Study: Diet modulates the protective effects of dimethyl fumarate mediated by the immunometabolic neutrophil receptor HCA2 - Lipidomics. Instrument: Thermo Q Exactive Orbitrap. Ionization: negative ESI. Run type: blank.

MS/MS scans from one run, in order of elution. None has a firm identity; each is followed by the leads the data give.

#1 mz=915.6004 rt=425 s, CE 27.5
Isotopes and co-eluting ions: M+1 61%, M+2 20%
91.9737 41
205.1599 20 C14H21O-
259.1703 15 C17H23O2-
277.1809 100 C17H25O3-
389.2337 67 C23H33O5-
437.2577 15 C24H37O7-
479.2609 34 C33H35O3-
607.3998 78 C38H55O6-
697.4354 44 C41H61O9-
915.5985 27 precursor
Tentatively CC(C)(C)c1cc(CCC(=O)OCC(CO)(COC(=O)CCc2cc(C(C)(C)C)c(O)c(C(C)(C)C)c2)COC(=O)CCc2cc(C(C)(C)C)c(O)c(C(C)(C)C)c2)cc(C(C)(C)C)c1O or a related isomer (C56H84O10, [M-H]-). Class: Benzene and substituted derivatives.
Structure candidates for C56H84O10 [M-H]-, most likely first: CC(C)(C)c1cc(CCC(=O)OCC(CO)(COC(=O)CCc2cc(C(C)(C)C)c(O)c(C(C)(C)C)c2)COC(=O)CCc2cc(C(C)(C)C)c(O)c(C(C)(C)C)c2)cc(C(C)(C)C)c1O, p=0.36 | other, p=0.64

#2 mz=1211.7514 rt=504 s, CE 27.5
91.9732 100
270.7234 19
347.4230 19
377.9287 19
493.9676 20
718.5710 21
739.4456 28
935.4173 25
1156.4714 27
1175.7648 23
Composition C73H108ClO12-; not identified further. Another ion of the same compound would help confirm this. Much of the strong signal is not assigned to this ion.

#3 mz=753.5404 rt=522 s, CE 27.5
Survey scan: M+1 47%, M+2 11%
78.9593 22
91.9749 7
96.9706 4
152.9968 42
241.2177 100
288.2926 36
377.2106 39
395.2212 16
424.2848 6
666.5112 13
Formula candidates: C38H78N2O10P-, score 0.12.

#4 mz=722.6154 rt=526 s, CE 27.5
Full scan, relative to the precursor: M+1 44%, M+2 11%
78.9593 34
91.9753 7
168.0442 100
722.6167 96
Formula candidates: C39H85N3O6P-, score 0.16.

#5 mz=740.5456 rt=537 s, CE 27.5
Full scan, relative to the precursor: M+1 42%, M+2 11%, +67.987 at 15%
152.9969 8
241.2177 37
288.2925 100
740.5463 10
Formula candidates: C38H79NO10P-, score 0.88. Under C38H79NO10P-: fragments: 288.2925 C17H38NO2-, 241.2177 C15H29O2-, 152.9969 C3H6O5P-.

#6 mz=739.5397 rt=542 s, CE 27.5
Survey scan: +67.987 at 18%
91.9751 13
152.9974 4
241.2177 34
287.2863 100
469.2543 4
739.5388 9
No confident match or formula.

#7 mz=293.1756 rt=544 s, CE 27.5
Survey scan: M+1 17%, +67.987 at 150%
82.9005 8
85.9966 7
91.9742 9
185.1884 7
193.1604 38 C13H21O-
220.1474 20
221.1555 98 C14H21O2-
236.1058 100
249.1860 16 C16H25O2-
293.1787 71 precursor
Likely CC(C)(C)C1=CC(O)(CCC(=O)O)C=C(C(C)(C)C)C1=O or a close isomer (C17H26O4, [M-H]-). Class: Prenol lipids.
Structure candidates for C17H26O4 [M-H]-, most likely first: CC(C)(C)C1=CC(O)(CCC(=O)O)C=C(C(C)(C)C)C1=O, p=0.43 | other, p=0.57

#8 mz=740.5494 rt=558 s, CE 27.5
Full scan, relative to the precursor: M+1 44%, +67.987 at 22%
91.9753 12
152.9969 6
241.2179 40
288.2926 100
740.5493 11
Formula candidates: C38H79NO10P-, score 0.22.
